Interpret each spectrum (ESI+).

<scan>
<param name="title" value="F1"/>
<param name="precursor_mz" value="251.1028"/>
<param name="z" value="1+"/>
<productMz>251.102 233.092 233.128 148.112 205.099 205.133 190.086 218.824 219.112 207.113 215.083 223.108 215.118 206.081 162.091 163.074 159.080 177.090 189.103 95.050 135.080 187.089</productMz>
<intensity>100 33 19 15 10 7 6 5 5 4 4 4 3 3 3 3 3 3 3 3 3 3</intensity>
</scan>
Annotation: Ion formula C12H15N2O4+; adduct and structure open. A better scan would help confirm this. Elutes at 1.5 min.

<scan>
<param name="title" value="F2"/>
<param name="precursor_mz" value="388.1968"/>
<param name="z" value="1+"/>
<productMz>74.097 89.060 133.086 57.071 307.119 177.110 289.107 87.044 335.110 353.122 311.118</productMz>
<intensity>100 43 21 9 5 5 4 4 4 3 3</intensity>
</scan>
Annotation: Ion formula probably C18H30NO8+. The call may need more than this one scan. (p = 0.61). Elutes at 2.7 min.
Peak formulas, by exact mass: 57.071 C4H9+; 89.060 C4H9O2+; 133.086 C6H13O3+; 307.119 C16H19O6+ loss of C2H11NO2

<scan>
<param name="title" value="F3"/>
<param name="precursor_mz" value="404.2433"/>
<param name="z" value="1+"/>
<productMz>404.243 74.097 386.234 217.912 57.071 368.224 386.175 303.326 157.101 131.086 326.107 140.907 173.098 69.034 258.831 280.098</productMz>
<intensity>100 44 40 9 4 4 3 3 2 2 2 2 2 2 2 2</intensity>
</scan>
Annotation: Mass differences fit H2O to 386.234. Ranked ion formulas (unconfirmed): C23H34NO5+, score 0.96. If right, neutral C23H33NO5, [M+H]+. Assuming C23H34NO5+: assigned ions: 386.234 C23H32NO4+, 368.224 C23H30NO3+, 173.098 C12H13O+, 157.101 C12H13+, 131.086 C10H11+, 74.097 C4H12N+, 57.071 C4H9+. Elutes at 4.1 min.

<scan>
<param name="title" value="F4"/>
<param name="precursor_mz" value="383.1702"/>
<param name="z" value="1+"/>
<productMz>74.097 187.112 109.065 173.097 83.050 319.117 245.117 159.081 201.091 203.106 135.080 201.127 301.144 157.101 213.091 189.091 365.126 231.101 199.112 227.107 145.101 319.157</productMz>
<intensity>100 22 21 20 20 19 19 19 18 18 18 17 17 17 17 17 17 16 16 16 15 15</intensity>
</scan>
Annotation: Ion formula probably C19H27O8+. (p = 0.82). Elutes at 4.3 min.
Peak formulas, by exact mass: 83.050 C5H7O+; 109.065 C7H9O+; 135.080 C9H11O+; 145.101 C11H13+; 157.101 C12H13+; 159.081 C11H11O+; 173.097 C12H13O+; 187.112 C13H15O+; 189.091 C12H13O2+; 199.112 C14H15O+; 201.091 C13H13O2+; 201.127 C14H17O+; 203.106 C13H15O2+; 301.144 C18H21O4+ loss of CH6O4

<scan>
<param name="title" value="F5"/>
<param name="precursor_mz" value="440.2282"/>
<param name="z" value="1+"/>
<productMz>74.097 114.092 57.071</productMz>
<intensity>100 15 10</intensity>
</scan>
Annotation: Ion formula probably C22H34NO8+. A better scan would help confirm this. (p = 0.70). Elutes at 4.4 min.
Peak formulas, by exact mass: 57.071 C4H9+; 74.097 C4H12N+; 114.092 C6H12NO+

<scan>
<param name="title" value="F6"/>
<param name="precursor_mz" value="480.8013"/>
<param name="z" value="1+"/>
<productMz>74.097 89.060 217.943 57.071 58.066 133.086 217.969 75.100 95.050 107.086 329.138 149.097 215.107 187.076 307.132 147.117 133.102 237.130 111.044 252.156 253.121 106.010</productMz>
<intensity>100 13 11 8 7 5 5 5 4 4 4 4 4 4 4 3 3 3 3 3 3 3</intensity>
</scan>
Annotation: Fragments with one fitting formula: 133.086 C6H13O3+, 89.060 C4H9O2+, 74.097 C4H12N+. Elutes at 4.9 min.

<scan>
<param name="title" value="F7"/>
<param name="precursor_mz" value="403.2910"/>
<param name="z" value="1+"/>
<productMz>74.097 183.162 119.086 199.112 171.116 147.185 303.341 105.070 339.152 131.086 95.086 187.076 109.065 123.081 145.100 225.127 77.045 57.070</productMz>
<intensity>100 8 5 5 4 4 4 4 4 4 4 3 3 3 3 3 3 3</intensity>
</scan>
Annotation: Fragments with one fitting formula: 74.097 C4H12N+. Ranked ion formulas (unconfirmed): C19H39N4O5+, score 0.12. Elutes at 7.6 min.

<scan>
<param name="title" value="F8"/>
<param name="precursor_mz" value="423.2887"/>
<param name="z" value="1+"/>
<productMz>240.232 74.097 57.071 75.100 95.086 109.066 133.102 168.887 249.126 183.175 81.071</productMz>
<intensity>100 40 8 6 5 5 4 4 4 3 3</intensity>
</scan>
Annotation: [M+H]+ of C20H42N2O5S; a weak lead is CCCCCCCCCCCC(=O)NCCC[N+](C)(C)CC(O)CS(=O)(=O)[O-] or something close to it. (p = 0.50). Elutes at 7.8 min.
Ranked candidates for C20H42N2O5S [M+H]+: 0.50 CCCCCCCCCCCC(=O)NCCC[N+](C)(C)CC(O)CS(=O)(=O)[O-]; 0.50 something else
Peak formulas, by exact mass: 57.071 C4H9+; 74.097 C4H12N+; 95.086 C7H11+; 109.066 C7H9O+; 133.102 C10H13+; 240.232 C15H30NO+

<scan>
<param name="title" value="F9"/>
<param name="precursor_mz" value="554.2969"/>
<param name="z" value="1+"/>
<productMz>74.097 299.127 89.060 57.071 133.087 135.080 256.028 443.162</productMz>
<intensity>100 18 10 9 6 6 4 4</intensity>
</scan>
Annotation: Fragments with one fitting formula: 135.080 C9H11O+, 133.087 C6H13O3+, 89.060 C4H9O2+, 74.097 C4H12N+, 57.071 C4H9+. Elutes at 8.1 min.

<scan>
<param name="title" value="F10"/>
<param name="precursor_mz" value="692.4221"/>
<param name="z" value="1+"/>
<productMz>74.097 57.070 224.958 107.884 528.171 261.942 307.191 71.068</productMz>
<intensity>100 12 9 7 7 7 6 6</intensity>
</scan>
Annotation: Fragments with one fitting formula: 74.097 C4H12N+, 57.070 C4H9+. Elutes at 8.8 min.

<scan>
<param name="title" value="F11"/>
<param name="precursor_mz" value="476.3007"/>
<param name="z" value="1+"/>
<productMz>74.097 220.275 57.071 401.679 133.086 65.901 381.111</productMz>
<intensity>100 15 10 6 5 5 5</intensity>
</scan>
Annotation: Ion formula probably C27H42NO6+. (p = 0.66). Elutes at 9.1 min.
Peak formulas, by exact mass: 57.071 C4H9+

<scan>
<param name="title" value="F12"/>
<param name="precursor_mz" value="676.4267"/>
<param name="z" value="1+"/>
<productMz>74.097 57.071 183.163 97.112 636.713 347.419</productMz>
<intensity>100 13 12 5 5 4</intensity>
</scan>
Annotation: Fragments with one fitting formula: 74.097 C4H12N+. Ranked ion formulas (unconfirmed): C34H62NO12+, score 0.13. Elutes at 9.3 min.

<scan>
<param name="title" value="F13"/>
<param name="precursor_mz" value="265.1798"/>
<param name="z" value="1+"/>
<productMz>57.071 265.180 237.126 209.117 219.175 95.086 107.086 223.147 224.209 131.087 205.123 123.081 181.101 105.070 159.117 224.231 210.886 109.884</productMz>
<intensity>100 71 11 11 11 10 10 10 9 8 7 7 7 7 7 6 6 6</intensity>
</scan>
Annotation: C16H25O3+; most likely C16H24O3 as [M+H]+. No structure assigned. (p = 0.87). Elutes at 9.3 min.
Ranked candidates for C16H24O3 [M+H]+: 0.13 2-(3,5-ditert-butyl-4-hydroxyphenyl)acetic acid, CC(C)(C)c1cc(CC(=O)O)cc(C(C)(C)C)c1O; 0.03 1-(3,5-ditert-butyl-4-hydroxyphenyl)-2-hydroxyethanone, CC(C)(C)c1cc(C(=O)CO)cc(C(C)(C)C)c1O (in silico); 0.84 something else
Peak formulas, by exact mass: 57.071 C4H9+; 95.086 C7H11+; 105.070 C8H9+; 107.086 C8H11+; 123.081 C8H11O+; 131.087 C10H11+; 159.117 C12H15+; 205.123 C13H17O2+ loss of C3H8O; 219.175 C15H23O+ loss of CH2O2; 265.180 C16H25O3+ (precursor)

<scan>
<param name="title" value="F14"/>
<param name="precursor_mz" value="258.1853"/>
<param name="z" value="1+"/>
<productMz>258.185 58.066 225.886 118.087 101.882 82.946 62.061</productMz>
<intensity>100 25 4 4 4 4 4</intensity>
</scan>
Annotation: C17H24NO+; most likely C17H23NO as [M+H]+. No structure assigned. (p = 0.85). Elutes at 9.4 min.
Ranked candidates for C17H23NO [M+H]+: 0.11 Pirandamine, CN(C)CCC1(C)OCCC2=C1Cc1ccccc12; 0.89 something else
Peak formulas, by exact mass: 58.066 C3H8N+; 62.061 C2H8NO+; 258.185 C17H24NO+ (precursor)

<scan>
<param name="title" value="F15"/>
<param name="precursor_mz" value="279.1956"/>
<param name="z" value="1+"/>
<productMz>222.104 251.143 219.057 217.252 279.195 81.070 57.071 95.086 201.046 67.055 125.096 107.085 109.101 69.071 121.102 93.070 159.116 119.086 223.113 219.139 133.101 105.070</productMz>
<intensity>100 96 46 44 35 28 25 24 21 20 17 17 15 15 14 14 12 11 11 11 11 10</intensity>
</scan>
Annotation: Ion formula C17H27O3+; adduct and structure open. Elutes at 9.7 min.

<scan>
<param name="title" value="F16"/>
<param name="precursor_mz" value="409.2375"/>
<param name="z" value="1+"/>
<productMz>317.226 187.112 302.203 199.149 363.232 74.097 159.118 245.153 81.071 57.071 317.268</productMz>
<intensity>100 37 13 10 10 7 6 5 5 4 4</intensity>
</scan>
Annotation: Ion formula C26H33O4+; adduct and structure open. Elutes at 9.9 min.

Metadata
Source given for the study: environmental samples
Instrument: Q Exactive HF
Preparation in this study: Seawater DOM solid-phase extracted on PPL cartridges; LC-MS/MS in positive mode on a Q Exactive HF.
Method: LC-MS/MS positive mode, Q Exactive HF
Material: seawater dissolved organic matter
Extract: PPL solid-phase extraction
Setting: ocean cast 43
Data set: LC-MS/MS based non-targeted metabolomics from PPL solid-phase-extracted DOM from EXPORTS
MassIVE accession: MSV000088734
